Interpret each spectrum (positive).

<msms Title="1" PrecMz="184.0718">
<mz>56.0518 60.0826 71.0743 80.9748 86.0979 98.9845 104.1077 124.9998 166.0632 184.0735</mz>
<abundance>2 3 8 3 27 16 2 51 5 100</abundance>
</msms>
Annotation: Ion formula probably C5H15NO4P+. This scan alone may not settle the call. Retention time: 5.9 min.
Assigned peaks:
  m/z 184.0735 C5H15NO4P+ precursor
  m/z 166.0632 C5H13NO3P+ (H2O lost)
  m/z 124.9998 C2H6O4P+ (C3H9N lost)
  m/z 98.9845 H4O4P+ (C5H11N lost)

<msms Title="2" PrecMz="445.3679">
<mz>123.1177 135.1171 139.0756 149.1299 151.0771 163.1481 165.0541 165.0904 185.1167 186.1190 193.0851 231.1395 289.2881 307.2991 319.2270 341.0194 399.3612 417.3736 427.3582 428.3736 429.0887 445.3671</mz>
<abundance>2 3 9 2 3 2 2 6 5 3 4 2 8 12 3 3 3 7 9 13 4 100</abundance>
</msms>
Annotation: Ion formula probably C29H49O3+. This scan alone may not settle the call. Retention time: 5.5 min.
Assigned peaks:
  m/z 445.3671 C29H49O3+ precursor
  m/z 427.3582 C29H47O2+ (H2O lost)
  m/z 417.3736 C28H49O2+ (CO lost)
  m/z 399.3612 C28H47O+ (CH2O2 lost)
  m/z 319.2270 C20H31O3+
  m/z 307.2991 C21H39O+
  m/z 289.2881 C21H37+
  m/z 193.0851 C11H13O3+
  m/z 185.1167 C10H17O3+
  m/z 165.0904 C10H13O2+
  m/z 165.0541 C9H9O3+
  m/z 163.1481 C12H19+
  m/z 139.0756 C8H11O2+
  m/z 135.1171 C10H15+
  m/z 123.1177 C9H15+

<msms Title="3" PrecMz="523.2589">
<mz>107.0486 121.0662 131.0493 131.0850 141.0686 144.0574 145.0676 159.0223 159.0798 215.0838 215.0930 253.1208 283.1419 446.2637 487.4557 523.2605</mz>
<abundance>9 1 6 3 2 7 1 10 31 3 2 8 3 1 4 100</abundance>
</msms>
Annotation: By mass alone: 131.0850 C10H11+. Candidate ion formulas, none certain: C33H35N2O4+, score 0.10. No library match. Retention time: 5.4 min.

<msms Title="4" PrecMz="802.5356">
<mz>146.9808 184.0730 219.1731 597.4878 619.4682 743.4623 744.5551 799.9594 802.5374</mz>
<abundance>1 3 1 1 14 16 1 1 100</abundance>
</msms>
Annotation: Likely the lipid PC 36:5 (C44H78NO8P, [M+Na]+). Retention time: 6.1 min.
Assigned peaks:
  m/z 802.5374 C44H78NNaO8P+ precursor
  m/z 743.4623 C41H69NaO8P+ (C3H9N lost)

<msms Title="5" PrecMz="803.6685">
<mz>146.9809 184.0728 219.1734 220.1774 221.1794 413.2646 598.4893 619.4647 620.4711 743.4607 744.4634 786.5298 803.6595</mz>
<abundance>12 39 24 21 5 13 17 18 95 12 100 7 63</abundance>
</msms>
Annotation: Ion formula probably C45H92N2O7P+. This scan alone may not settle the call. Retention time: 5.6 min.

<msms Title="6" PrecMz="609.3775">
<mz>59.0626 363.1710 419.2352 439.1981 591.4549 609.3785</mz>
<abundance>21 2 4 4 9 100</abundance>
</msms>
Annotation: Ion formula probably C36H54N2O4P+. Another ion of the same compound would help confirm this. Retention time: 5.7 min.

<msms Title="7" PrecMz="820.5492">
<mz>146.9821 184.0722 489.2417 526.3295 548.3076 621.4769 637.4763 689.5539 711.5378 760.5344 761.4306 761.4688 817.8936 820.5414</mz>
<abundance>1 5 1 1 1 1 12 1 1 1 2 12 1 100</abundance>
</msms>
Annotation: Ion C44H80NNaO9P+, likely [M+Na]+ of C44H80NO9P; structure open. This scan alone may not settle the call. Retention time: 5.6 min.
Assigned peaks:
  m/z 820.5414 C44H80NNaO9P+ precursor
  m/z 761.4688 C41H71NaO9P+ (C3H9N lost)
  m/z 146.9821 C2H5NaO4P+

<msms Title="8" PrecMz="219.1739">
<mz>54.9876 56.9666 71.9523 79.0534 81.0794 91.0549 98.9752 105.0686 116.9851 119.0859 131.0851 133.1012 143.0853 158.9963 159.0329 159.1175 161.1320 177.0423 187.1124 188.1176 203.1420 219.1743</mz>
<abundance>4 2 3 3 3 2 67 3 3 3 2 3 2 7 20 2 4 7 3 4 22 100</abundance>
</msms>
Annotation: Composition C15H23O+; not identified further. This scan alone may not settle the call. Retention time: 5.3 min.

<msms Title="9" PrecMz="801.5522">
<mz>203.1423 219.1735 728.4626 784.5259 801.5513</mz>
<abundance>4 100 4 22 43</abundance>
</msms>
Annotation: [M+NH4]+ of C48H69N3O6; best candidate, uncertain: Irganox 3114, CC(C)(C)c1cc(Cn2c(=O)n(Cc3cc(C(C)(C)C)c(O)c(C(C)(C)C)c3)c(=O)n(Cc3cc(C(C)(C)C)c(O)c(C(C)(C)C)c3)c2=O)cc(C(C)(C)C)c1O. Likely class: Benzene and substituted derivatives. Retention time: 5.6 min.
Candidates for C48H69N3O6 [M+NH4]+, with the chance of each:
  0.65 Irganox 3114, CC(C)(C)c1cc(Cn2c(=O)n(Cc3cc(C(C)(C)C)c(O)c(C(C)(C)C)c3)c(=O)n(Cc3cc(C(C)(C)C)c(O)c(C(C)(C)C)c3)c2=O)cc(C(C)(C)C)c1O
  0.35 not listed
Assigned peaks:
  m/z 801.5513 C48H73N4O6+ precursor
  m/z 784.5259 C48H70N3O6+ (NH3 lost)
  m/z 219.1735 C15H23O+

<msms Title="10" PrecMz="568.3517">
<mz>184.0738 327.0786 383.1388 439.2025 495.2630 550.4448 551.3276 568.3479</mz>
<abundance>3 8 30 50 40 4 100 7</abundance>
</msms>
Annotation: Ion C34H51NO4P+, likely [M+NH4]+ of C34H47O4P; structure open. Retention time: 5.7 min.
Candidates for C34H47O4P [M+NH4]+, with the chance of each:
  0.22 bis(2,4-ditert-butylphenyl) phenyl phosphate, CC(C)(C)c1ccc(OP(=O)(Oc2ccccc2)Oc2ccc(C(C)(C)C)cc2C(C)(C)C)c(C(C)(C)C)c1
  0.12 CC(C)(C)c1ccc(OP(=O)(Oc2ccc(C(C)(C)C)cc2)Oc2ccc(C(C)(C)C)cc2C(C)(C)C)cc1 (in silico)
  0.66 not listed
Assigned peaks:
  m/z 568.3479 C34H51NO4P+ precursor
  m/z 551.3276 C34H48O4P+ (NH3 lost)
  m/z 495.2630 C30H40O4P+ (C4H11N lost)
  m/z 439.2025 C26H32O4P+
  m/z 383.1388 C22H24O4P+
  m/z 327.0786 C18H16O4P+

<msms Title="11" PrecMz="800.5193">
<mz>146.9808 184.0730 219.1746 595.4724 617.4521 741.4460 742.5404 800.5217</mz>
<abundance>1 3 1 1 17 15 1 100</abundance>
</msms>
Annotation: A weak lead: PC 36:6, C44H76NO8P, [M+Na]+. Retention time: 5.6 min.
Assigned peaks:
  m/z 800.5217 C44H76NNaO8P+ precursor
  m/z 741.4460 C41H67NaO8P+ (C3H9N lost)
  m/z 146.9808 C2H5NaO4P+

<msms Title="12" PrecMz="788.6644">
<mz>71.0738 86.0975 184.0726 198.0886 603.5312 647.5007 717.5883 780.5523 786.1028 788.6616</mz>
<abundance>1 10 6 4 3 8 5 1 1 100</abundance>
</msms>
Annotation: A weak lead: SM 39:2;O2, C44H87N2O6P, [M+NH4]+. Retention time: 5.9 min.
Assigned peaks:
  m/z 788.6616 C44H91N3O6P+ precursor
  m/z 717.5883 C40H82N2O6P+ (C4H9N lost)
  m/z 198.0886 C6H17NO4P+
  m/z 86.0975 C5H12N+

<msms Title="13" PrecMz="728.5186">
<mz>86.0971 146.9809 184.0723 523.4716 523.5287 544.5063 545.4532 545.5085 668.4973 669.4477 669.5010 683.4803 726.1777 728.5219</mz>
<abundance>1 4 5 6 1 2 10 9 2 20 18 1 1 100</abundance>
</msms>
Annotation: Ion formula probably C38H76NNaO8P+. Likely class: Glycerophospholipids. This scan alone may not settle the call. Retention time: 6.1 min.
Assigned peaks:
  m/z 728.5219 C38H76NNaO8P+ precursor
  m/z 669.4477 C35H67NaO8P+ (C3H9N lost)
  m/z 668.4973 C36H72NNaO6P+ (C2H4O2 lost)
  m/z 146.9809 C2H5NaO4P+

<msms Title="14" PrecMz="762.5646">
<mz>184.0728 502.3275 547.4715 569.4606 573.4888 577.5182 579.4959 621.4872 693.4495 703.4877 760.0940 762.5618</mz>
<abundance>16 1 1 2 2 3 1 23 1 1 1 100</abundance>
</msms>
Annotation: A weak lead: PS O-35:1, C41H80NO9P, [M+H]+. Retention time: 5.8 min.
Assigned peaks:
  m/z 762.5618 C41H81NO9P+ precursor
  m/z 703.4877 C38H72O9P+ (C3H9N lost)
  m/z 621.4872 C34H70O7P+
  m/z 579.4959 C36H67O5+
  m/z 577.5182 C37H69O4+
  m/z 502.3275 C26H49NO6P+
  m/z 184.0728 C5H15NO4P+

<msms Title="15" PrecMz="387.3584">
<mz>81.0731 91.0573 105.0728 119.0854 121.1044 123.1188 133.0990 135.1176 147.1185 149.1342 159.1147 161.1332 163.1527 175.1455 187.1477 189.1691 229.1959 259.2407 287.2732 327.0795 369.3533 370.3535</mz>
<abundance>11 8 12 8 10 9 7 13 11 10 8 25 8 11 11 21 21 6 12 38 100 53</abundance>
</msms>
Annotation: By mass alone: 161.1332 C12H17+, 135.1176 C10H15+, 119.0854 C9H11+. Formula: undetermined. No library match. Retention time: 6.1 min.

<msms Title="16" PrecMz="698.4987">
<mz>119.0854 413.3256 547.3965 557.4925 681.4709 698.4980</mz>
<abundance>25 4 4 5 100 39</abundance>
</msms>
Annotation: Ion formula probably C42H68NO7+. Retention time: 6.2 min.
Candidates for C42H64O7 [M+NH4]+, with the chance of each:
  0.14 CCCCCCCCCCCCCCCCCC(=O)OCC(O)C1OC(c2ccc(C)c(C)c2)OC2COC(c3ccc(C)c(C)c3)OC21
  0.86 not listed
Assigned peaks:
  m/z 698.4980 C42H68NO7+ precursor
  m/z 681.4709 C42H65O7+ (NH3 lost)
  m/z 557.4925 C37H65O3+
  m/z 119.0854 C9H11+

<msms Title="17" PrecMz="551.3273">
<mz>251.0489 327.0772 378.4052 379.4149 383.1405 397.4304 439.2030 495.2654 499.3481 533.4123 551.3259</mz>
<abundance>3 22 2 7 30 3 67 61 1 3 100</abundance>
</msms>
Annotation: [M+H]+ of C34H47O4P; best candidate, uncertain: bis(2,4-ditert-butylphenyl) phenyl phosphate, CC(C)(C)c1ccc(OP(=O)(Oc2ccccc2)Oc2ccc(C(C)(C)C)cc2C(C)(C)C)c(C(C)(C)C)c1. Retention time: 5.7 min.
Candidates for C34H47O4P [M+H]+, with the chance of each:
  0.55 bis(2,4-ditert-butylphenyl) phenyl phosphate, CC(C)(C)c1ccc(OP(=O)(Oc2ccccc2)Oc2ccc(C(C)(C)C)cc2C(C)(C)C)c(C(C)(C)C)c1
  0.45 not listed
Assigned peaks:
  m/z 551.3259 C34H48O4P+ precursor
  m/z 495.2654 C30H40O4P+ (C4H8 lost)
  m/z 439.2030 C26H32O4P+
  m/z 383.1405 C22H24O4P+
  m/z 327.0772 C18H16O4P+

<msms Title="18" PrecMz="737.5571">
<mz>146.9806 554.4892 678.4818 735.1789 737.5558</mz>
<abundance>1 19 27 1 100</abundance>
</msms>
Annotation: Ion C40H79N2NaO6P+, likely [M+Na]+ of C40H79N2O6P; structure open. Retention time: 5.8 min.
Assigned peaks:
  m/z 737.5558 C40H79N2NaO6P+ precursor
  m/z 678.4818 C37H70NNaO6P+ (C3H9N lost)

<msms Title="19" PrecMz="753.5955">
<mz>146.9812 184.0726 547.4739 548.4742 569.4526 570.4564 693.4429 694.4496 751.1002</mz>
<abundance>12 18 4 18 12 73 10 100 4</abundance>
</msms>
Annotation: Ion formula probably C43H82N2O6P+. This scan alone may not settle the call. Retention time: 5.7 min.

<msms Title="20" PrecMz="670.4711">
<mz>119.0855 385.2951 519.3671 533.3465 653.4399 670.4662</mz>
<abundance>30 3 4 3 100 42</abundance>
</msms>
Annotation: Ion C40H64NO7+, likely [M+NH4]+ of C40H60O7; structure open. Retention time: 5.4 min.
Candidates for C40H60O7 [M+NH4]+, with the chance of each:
  0.30 CCCCCCCCCCCCCCCCCC(=O)OCC(O)C1OC(c2ccc(C)cc2)OC2COC(c3ccc(C)cc3)OC21
  0.03 CCCCCCCCCCCCCCCCCC(=O)OCC(O)C1OC(c2ccc(C)c(C)c2)OC2COC(c3ccccc3)OC21 (in silico)
  0.03 CCCCCCCCCCCCCCCC(=O)OCC(O)C1OC(c2ccc(CC)cc2)OC2COC(c3ccc(CC)cc3)OC21 (in silico)
  0.64 not listed
Assigned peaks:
  m/z 670.4662 C40H64NO7+ precursor
  m/z 653.4399 C40H61O7+ (NH3 lost)
  m/z 119.0855 C9H11+

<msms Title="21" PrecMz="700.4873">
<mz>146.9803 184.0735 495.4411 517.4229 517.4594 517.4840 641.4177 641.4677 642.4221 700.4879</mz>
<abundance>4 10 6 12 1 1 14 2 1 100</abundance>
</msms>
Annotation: A weak lead: PC 28:0, C36H72NO8P, [M+Na]+. Retention time: 5.4 min.
Assigned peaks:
  m/z 700.4879 C36H72NNaO8P+ precursor
  m/z 641.4177 C33H63NaO8P+ (C3H9N lost)
  m/z 146.9803 C2H5NaO4P+

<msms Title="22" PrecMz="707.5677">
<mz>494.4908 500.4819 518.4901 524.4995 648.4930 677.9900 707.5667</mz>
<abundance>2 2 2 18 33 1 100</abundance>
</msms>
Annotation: Mass differences fit C3H9N to 648.4930. Candidate ion formulas, none certain: C38H80N2O7P+, score 0.17. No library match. Retention time: 5.4 min.

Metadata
Preparation in this study: Serum lipid extraction.
Run details: method: LC-QTOF positive mode; run type: pooled QC
Title: Metabolomics Workbench ST000688 - GNPS - Biomarkers for different types of Multiple Scelerosis (MS) (BMS vs SPMS lipidomics)
MassIVE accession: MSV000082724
